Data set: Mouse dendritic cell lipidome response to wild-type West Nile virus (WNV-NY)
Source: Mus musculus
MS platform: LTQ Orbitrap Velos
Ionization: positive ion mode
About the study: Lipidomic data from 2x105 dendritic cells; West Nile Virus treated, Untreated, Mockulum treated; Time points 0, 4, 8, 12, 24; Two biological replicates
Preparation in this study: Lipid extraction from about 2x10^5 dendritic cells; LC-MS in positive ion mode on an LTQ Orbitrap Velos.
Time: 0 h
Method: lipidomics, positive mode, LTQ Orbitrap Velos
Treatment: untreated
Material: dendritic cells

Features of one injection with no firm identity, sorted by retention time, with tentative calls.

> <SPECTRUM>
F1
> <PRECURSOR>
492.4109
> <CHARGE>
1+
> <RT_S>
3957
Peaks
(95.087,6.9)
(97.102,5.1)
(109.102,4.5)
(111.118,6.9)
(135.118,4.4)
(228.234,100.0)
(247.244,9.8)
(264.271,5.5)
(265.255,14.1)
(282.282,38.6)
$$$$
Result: Small ions: 111.118 C8H15+, 97.102 C7H13+, 95.087 C7H11+. Candidate ion formulas, none certain: C30H54NO4+ (95% of fragment height).

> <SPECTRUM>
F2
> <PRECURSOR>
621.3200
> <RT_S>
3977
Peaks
(215.166,3.9)
(241.168,8.6)
(271.188,12.4)
(279.088,5.8)
(335.151,18.0)
(433.192,11.8) = C20H35O6P2+
(453.113,3.9)
(509.230,41.2) = C26H39O6P2+
(565.259,100.0) = C29H43O7P2+
$$$$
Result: C33H51O7P2+; most likely C33H50O7P2 as [M+H]+. No structure assigned. Class: Benzene and substituted derivatives. This scan alone may not settle the call. Confidence 0.89.
Possible structures for C33H50O7P2 [M+H]+ (probability): CC(C)(C)c1ccc(OP2OCC3(CO2)COP(=O)(Oc2ccc(C(C)(C)C)cc2C(C)(C)C)OC3)c(C(C)(C)C)c1 (29%) | CC(C)(C)c1ccc(OP2(=O)OCC3(CO2)COP(=O)(c2ccc(C(C)(C)C)cc2C(C)(C)C)OC3)c(C(C)(C)C)c1 (in silico) (3%) | something else (68%)

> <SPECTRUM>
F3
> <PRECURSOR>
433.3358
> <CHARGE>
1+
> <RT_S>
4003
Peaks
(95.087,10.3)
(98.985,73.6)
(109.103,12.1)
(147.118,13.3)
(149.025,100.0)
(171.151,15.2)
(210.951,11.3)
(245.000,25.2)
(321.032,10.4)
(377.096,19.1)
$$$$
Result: Small ions: 147.118 C11H15+, 109.103 C8H13+, 95.087 C7H11+.

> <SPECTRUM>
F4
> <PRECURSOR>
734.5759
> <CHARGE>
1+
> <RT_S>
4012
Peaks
(184.025,100.0) = C7H6NO5+
(621.413,3.5)
(716.557,3.3)
$$$$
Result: Best ion formula, uncertain: C40H81NO8P+. Class: Glycerophospholipids. Confidence 0.85.

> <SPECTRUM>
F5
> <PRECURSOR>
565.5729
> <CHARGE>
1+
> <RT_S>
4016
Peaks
(281.298,28.6) = C18H37N2+
(282.282,100.0) = C18H36NO+
(296.298,3.8)
(299.309,56.5) = C18H39N2O+
(309.330,27.5) = C20H41N2+
(310.314,99.4) = C20H40NO+
(327.340,56.2) = C20H43N2O+
(565.566,5.3)
$$$$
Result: Likely N-[2-(hexadecanoylamino)ethyl]octadecanamide, CCCCCCCCCCCCCCCCCC(=O)NCCNC(=O)CCCCCCCCCCCCCCC or a close isomer (C36H72N2O2, [M+H]+). Class: Fatty Acyls. Confidence 0.73.
Possible structures for C36H72N2O2 [M+H]+ (probability): N-[2-(hexadecanoylamino)ethyl]octadecanamide, CCCCCCCCCCCCCCCCCC(=O)NCCNC(=O)CCCCCCCCCCCCCCC (73%) | something else (27%)

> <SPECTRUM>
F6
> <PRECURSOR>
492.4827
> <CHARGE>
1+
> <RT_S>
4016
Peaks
(97.102,3.4)
(228.234,100.0) = C14H30NO+
(247.244,8.5) = C18H31+
(265.255,12.0) = C18H33O+
(282.282,35.2) = C18H36NO+
$$$$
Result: C32H62NO2+; most likely C32H61NO2 as [M+H]+. No structure assigned. Class: Fatty Acyls. Confidence 0.80.
Possible structures for C32H61NO2 [M+H]+ (probability): CCCCCCCCC=CCCCCCCCC(=O)NC(=O)CCCCCCCCCCCCC (in silico) (20%) | something else (80%)

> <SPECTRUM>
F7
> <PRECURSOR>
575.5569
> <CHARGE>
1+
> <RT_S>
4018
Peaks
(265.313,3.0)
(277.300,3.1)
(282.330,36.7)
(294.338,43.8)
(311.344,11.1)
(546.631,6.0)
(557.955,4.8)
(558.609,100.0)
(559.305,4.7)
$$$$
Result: Ion formula C37H71N2O2+; adduct and structure open. This scan alone may not settle the call. Some main peaks are unassigned, so the spectrum may be mixed.

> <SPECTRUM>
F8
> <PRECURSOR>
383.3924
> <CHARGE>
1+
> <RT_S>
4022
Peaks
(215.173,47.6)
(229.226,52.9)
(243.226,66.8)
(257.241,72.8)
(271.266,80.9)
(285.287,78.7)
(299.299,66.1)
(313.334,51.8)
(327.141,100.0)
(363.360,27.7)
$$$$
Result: Best ion formula, uncertain: C25H51O2+. This scan alone may not settle the call. Some main peaks are unassigned, so the spectrum may be mixed.

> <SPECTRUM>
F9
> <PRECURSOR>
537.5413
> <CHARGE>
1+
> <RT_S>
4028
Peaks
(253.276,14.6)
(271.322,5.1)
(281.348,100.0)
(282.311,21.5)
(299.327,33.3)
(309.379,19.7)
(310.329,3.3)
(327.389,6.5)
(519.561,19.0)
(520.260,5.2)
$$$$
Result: Ion formula C34H69N2O2+; adduct and structure open. This scan alone may not settle the call. Some main peaks are unassigned, so the spectrum may be mixed.

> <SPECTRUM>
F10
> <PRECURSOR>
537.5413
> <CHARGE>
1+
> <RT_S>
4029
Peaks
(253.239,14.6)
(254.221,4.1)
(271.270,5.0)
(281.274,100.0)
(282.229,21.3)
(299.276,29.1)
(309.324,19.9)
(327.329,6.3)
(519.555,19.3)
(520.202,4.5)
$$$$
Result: Ion formula C34H69N2O2+; adduct and structure open. This scan alone may not settle the call.

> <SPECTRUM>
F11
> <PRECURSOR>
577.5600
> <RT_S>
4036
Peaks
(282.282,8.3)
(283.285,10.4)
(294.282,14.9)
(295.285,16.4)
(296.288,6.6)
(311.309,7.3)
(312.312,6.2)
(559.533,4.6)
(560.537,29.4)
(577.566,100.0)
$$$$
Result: Mass differences fit NH3 to 560.537.

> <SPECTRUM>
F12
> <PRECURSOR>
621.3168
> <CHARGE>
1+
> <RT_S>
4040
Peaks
(215.147,3.5)
(241.171,7.5)
(271.218,13.9)
(279.177,5.7)
(309.384,3.1)
(335.189,17.2)
(433.220,11.2)
(453.173,4.1)
(509.255,43.4)
(565.292,100.0) = C30H47O6P2+
$$$$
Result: C33H51O7P2+; most likely C33H50O7P2 as [M+H]+. No structure assigned. This scan alone may not settle the call. Confidence 0.89.
Possible structures for C33H50O7P2 [M+H]+ (probability): CC(C)(C)c1ccc(OP2OCC3(CO2)COP(=O)(Oc2ccc(C(C)(C)C)cc2C(C)(C)C)OC3)c(C(C)(C)C)c1 (29%) | CC(C)(C)c1ccc(OP2(=O)OCC3(CO2)COP(=O)(c2ccc(C(C)(C)C)cc2C(C)(C)C)OC3)c(C(C)(C)C)c1 (in silico) (3%) | something else (68%)

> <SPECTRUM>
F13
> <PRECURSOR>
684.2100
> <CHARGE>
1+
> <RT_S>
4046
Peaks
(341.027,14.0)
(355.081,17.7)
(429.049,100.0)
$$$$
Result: Reads as siloxane background ion. This scan alone may not settle the call. Confidence 0.93.

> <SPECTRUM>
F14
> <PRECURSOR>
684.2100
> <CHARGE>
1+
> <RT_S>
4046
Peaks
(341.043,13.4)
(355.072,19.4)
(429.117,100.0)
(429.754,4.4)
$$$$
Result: Reads as siloxane background ion. This scan alone may not settle the call. Confidence 0.93.

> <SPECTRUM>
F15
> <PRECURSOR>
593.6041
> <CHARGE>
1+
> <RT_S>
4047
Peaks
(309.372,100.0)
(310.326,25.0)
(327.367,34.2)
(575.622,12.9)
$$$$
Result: Ion formula C38H77N2O2+; adduct and structure open. This scan alone may not settle the call. Some main peaks are unassigned, so the spectrum may be mixed.

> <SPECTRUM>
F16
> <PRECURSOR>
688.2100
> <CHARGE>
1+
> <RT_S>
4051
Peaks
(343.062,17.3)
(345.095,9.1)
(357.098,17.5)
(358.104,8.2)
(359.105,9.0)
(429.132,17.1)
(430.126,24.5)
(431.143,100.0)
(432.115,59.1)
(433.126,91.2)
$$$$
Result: Candidate ion formulas, none certain: C36H34NO13+ (95% of fragment height).

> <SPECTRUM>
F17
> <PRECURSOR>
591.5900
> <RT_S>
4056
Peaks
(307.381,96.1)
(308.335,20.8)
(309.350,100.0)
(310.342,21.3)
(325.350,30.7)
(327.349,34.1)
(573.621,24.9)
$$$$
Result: Ion formula C38H75N2O2+; adduct and structure open. This scan alone may not settle the call.

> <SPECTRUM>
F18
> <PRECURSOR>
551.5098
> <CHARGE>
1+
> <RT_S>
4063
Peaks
(95.087,31.9) = C7H11+
(97.102,11.6) = C7H13+
(109.102,25.2) = C8H13+
(123.118,15.1) = C9H15+
(137.134,7.5) = C10H17+
(239.239,24.2) = C16H31O+
(282.282,9.7)
(296.298,10.4)
(495.271,12.4)
(551.509,100.0) = C35H67O4+ (precursor)
$$$$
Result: Ion formula C35H67O4+; adduct and structure open. Class: Glycerolipids. Confidence 1.00.

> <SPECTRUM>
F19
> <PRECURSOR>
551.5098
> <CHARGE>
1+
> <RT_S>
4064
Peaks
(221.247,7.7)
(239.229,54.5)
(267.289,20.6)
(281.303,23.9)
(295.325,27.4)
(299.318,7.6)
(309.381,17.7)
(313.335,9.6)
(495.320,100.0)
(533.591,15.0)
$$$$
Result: Ion formula C35H67O4+; adduct and structure open. This scan alone may not settle the call. Some main peaks are unassigned, so the spectrum may be mixed.

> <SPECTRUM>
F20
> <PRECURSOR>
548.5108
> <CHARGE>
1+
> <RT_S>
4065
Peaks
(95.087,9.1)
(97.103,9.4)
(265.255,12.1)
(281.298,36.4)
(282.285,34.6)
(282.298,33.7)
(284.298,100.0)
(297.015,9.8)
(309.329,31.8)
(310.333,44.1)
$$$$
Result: Small ions: 97.103 C7H13+, 95.087 C7H11+.

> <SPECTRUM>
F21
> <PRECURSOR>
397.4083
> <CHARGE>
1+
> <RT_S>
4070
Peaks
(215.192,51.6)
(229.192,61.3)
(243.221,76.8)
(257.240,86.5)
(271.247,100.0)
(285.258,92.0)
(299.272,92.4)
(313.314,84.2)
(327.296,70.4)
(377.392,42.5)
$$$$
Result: Best ion formula, uncertain: C26H53O2+. This scan alone may not settle the call. Some main peaks are unassigned, so the spectrum may be mixed.

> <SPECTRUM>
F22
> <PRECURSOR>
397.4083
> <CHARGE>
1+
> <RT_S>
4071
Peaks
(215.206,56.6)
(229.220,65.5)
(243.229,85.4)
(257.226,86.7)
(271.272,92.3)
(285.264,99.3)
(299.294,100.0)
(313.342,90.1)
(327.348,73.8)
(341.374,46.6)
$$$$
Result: Best ion formula, uncertain: C26H53O2+. This scan alone may not settle the call. Some main peaks are unassigned, so the spectrum may be mixed.

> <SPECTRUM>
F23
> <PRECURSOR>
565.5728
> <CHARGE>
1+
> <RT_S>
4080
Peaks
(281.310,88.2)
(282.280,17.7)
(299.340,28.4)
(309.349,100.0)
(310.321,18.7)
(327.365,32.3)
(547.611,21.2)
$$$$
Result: Ion formula C36H73N2O2+; adduct and structure open. This scan alone may not settle the call.

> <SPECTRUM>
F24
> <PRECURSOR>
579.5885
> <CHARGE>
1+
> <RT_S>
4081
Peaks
(282.282,4.0)
(295.314,27.1) = C19H39N2+
(296.298,100.0) = C19H38NO+
(309.330,28.3) = C20H41N2+
(310.314,98.6) = C20H40NO+
(313.324,55.0) = C19H41N2O+
(324.329,3.8)
(327.340,54.4) = C20H43N2O+
(579.593,5.4) = C37H75N2O2+ (precursor)
$$$$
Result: [M+H]+ of C37H74N2O2; a weak lead is N-[2-(heptadecanoylamino)ethyl]octadecanamide, CCCCCCCCCCCCCCCCCC(=O)NCCNC(=O)CCCCCCCCCCCCCCCC or something close to it. Class: Fatty Acyls. Confidence 0.66.
Possible structures for C37H74N2O2 [M+H]+ (probability): N-[2-(heptadecanoylamino)ethyl]octadecanamide, CCCCCCCCCCCCCCCCCC(=O)NCCNC(=O)CCCCCCCCCCCCCCCC (66%) | something else (34%)

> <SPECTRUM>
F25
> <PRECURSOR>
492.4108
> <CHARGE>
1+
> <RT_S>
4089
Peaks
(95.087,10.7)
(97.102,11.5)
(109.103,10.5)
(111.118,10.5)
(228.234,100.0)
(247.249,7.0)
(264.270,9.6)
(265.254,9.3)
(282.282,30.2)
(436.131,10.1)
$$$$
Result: Small ions: 111.118 C8H15+, 109.103 C8H13+, 97.102 C7H13+, 95.087 C7H11+. Candidate ion formulas, none certain: C30H54NO4+ (66% of fragment height).

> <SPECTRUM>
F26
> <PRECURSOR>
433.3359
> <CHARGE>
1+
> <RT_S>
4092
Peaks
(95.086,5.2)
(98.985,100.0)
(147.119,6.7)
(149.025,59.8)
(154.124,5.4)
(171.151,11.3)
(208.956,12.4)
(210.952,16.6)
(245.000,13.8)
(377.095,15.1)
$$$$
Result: Small ions: 147.119 C11H15+, 95.086 C7H11+.

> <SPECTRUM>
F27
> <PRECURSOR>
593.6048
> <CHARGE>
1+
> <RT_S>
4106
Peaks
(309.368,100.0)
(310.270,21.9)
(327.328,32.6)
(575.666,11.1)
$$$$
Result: Ion formula C38H77N2O2+; adduct and structure open. This scan alone may not settle the call. Some main peaks are unassigned, so the spectrum may be mixed.

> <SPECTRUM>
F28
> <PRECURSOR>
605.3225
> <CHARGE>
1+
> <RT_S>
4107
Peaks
(213.166,12.5) = C16H21+
(215.145,27.9) = C15H19O+
(223.054,20.8) = C11H12O3P+
(271.208,70.6) = C19H27O+
(279.117,100.0)
(297.128,13.5)
(310.314,13.9)
(322.313,13.8)
(335.180,63.1)
(605.321,74.9) = C33H51O6P2+ (precursor)
$$$$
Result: C33H51O6P2+; most likely C33H50O6P2 as [M+H]+. No structure assigned. This scan alone may not settle the call. Confidence 0.76.
Possible structures for C33H50O6P2 [M+H]+ (probability): Bis (2,4-di-tert-butylphenyl) pentaerythritol diphosphite, CC(C)(C)c1ccc(OP2OCC3(CO2)COP(Oc2ccc(C(C)(C)C)cc2C(C)(C)C)OC3)c(C(C)(C)C)c1 (37%) | CC(C)(C)c1cccc(C(C)(C)C)c1OP1OCC2(CO1)COP(Oc1c(C(C)(C)C)cccc1C(C)(C)C)OC2 (5%) | CC(C)(C)c1ccc(OP2COC3(CO2)COP(Oc2ccc(C(C)(C)C)cc2C(C)(C)C)OC3)c(C(C)(C)C)c1 (3%) | something else (55%)

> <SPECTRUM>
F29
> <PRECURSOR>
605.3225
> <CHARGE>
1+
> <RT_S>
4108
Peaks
(223.035,9.7)
(241.090,10.9) = C15H13O3+
(271.221,37.4)
(279.122,42.0)
(297.125,16.2)
(309.328,9.0)
(321.344,10.7)
(335.182,100.0) = C19H28O3P+
(493.196,24.1) = C25H35O6P2+
(549.276,66.7)
$$$$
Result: Tentatively Bis (2,4-di-tert-butylphenyl) pentaerythritol diphosphite, CC(C)(C)c1ccc(OP2OCC3(CO2)COP(Oc2ccc(C(C)(C)C)cc2C(C)(C)C)OC3)c(C(C)(C)C)c1 (C33H50O6P2, [M+H]+). Class: Benzene and substituted derivatives. Confidence 0.52.
Possible structures for C33H50O6P2 [M+H]+ (probability): Bis (2,4-di-tert-butylphenyl) pentaerythritol diphosphite, CC(C)(C)c1ccc(OP2OCC3(CO2)COP(Oc2ccc(C(C)(C)C)cc2C(C)(C)C)OC3)c(C(C)(C)C)c1 (52%) | CC(C)(C)c1cccc(C(C)(C)C)c1OP1OCC2(CO1)COP(Oc1c(C(C)(C)C)cccc1C(C)(C)C)OC2 (7%) | CC(C)(C)c1ccc(OP2COC3(CO2)COP(Oc2ccc(C(C)(C)C)cc2C(C)(C)C)OC3)c(C(C)(C)C)c1 (5%) | something else (36%)

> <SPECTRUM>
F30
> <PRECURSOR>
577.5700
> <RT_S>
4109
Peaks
(95.087,5.7) = C7H11+
(97.102,5.3) = C7H13+
(247.245,7.0) = C18H31+
(265.256,15.3) = C18H33O+
(282.282,72.3) = C18H36NO+
(284.298,100.0) = C18H38NO+
(294.282,38.4) = C19H36NO+
(311.309,9.4) = C19H39N2O+
(560.546,14.1) = C37H70NO2+
(577.576,61.5) = C37H73N2O2+ (precursor)
$$$$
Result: C37H73N2O2+; most likely C37H72N2O2 as [M+H]+. No structure assigned. Class: Fatty Acyls. Confidence 0.86.
Possible structures for C37H72N2O2 [M+H]+ (probability): CCCCCCCCC=CCCCCCCCC(=O)NCNC(=O)CCCCCCCCCCCCCCCCC (in silico) (12%) | something else (88%)
